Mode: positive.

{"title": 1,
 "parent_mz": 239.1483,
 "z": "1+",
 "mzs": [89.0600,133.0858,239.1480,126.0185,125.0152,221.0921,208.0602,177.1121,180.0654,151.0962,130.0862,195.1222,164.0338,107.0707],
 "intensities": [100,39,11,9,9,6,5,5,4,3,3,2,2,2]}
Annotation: [M+H]+ of C10H22O6; probably pentaethylene glycol, OCCOCCOCCOCCOCCO or a near isomer. Retention time: 5.7 min.
Peak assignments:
239.1480 = precursor
89.0600 = C4H9O2+
Possible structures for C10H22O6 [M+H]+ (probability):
pentaethylene glycol, OCCOCCOCCOCCOCCO: 48%
none of these: 52%

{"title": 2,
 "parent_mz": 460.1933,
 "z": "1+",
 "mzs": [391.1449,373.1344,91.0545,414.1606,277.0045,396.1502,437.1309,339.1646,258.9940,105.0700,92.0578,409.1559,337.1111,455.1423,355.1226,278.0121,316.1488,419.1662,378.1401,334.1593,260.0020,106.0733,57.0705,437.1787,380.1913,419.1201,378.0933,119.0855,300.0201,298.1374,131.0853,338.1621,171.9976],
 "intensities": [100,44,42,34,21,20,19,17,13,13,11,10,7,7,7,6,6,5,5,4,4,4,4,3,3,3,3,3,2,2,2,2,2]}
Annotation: Fragments with one fitting formula: 105.0700 C8H9+, 91.0545 C7H7+. Retention time: 5.8 min.

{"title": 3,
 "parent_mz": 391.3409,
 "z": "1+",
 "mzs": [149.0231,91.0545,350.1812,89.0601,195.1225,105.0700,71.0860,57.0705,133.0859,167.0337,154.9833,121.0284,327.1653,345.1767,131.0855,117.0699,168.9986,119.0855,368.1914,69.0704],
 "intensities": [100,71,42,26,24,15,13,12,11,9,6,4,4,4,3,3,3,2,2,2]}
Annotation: Best ion formula, uncertain: C22H47O5+. This scan alone may not settle the call. Retention time: 5.8 min.
Peak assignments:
195.1225 = C8H19O5+
105.0700 = C8H9+
91.0545 = C7H7+
71.0860 = C5H11+
57.0705 = C4H9+

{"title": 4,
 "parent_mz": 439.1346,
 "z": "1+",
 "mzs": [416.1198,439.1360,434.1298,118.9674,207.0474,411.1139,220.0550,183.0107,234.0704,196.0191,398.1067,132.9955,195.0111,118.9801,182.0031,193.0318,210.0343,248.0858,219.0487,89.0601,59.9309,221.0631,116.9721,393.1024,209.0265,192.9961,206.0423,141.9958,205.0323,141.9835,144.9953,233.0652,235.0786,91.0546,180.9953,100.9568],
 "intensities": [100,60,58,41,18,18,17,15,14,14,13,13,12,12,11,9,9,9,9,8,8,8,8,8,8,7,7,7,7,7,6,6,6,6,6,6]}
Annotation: Fragments with one fitting formula: 91.0546 C7H7+, 89.0601 C4H9O2+. Retention time: 5.7 min.

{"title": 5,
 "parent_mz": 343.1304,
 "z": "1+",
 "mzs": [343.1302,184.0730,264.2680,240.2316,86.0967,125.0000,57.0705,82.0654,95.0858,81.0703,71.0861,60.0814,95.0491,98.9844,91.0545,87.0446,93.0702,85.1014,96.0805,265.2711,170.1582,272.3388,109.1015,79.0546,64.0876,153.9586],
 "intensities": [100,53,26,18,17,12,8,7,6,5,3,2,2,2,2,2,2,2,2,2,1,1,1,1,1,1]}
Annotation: Fragments with one fitting formula: 95.0858 C7H11+, 86.0967 C5H12N+, 82.0654 C5H8N+, 81.0703 C6H9+, 57.0705 C4H9+. Retention time: 5.7 min.

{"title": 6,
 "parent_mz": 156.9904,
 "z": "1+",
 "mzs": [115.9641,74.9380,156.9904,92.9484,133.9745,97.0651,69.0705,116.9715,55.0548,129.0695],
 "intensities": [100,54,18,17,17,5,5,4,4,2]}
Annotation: Likely inorganic or metal-containing ion. Retention time: 5.7 min.

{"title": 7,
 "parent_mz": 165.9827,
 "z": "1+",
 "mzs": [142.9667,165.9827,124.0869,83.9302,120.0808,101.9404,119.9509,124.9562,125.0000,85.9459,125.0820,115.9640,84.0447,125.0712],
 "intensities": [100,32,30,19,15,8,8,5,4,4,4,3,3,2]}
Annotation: Likely iron adduct ion: FeC5H6N2O+. Retention time: 5.6 min.

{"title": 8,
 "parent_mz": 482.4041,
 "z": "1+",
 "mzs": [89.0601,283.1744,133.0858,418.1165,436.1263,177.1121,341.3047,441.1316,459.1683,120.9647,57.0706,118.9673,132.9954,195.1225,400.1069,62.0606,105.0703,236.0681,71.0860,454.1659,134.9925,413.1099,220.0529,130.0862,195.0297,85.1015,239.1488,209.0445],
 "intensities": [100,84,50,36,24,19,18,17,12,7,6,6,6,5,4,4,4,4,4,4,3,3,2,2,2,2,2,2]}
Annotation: C25H56NO7+; most likely C25H52O7 as [M+NH4]+. No structure assigned. Retention time: 5.8 min.
Peak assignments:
283.1744 = C12H27O7+
195.1225 = C8H19O5+
57.0706 = C4H9+
Possible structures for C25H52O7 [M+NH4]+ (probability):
CCCCCCCCCCCCCOCCOCCOCCOCCOCCOCCO: 30%
CCCCCCCCCCCC(C)OCCOCCOCCOCCOCCOCCO (in silico): 6%
none of these: 64%

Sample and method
Source: Mus musculus infected with Trypanosoma cruzi
Acquired on: q-exactive plus
Treatment: Trypanosoma cruzi infection
Material: left ventricle, inner wall
Health: chronic Chagas disease
Data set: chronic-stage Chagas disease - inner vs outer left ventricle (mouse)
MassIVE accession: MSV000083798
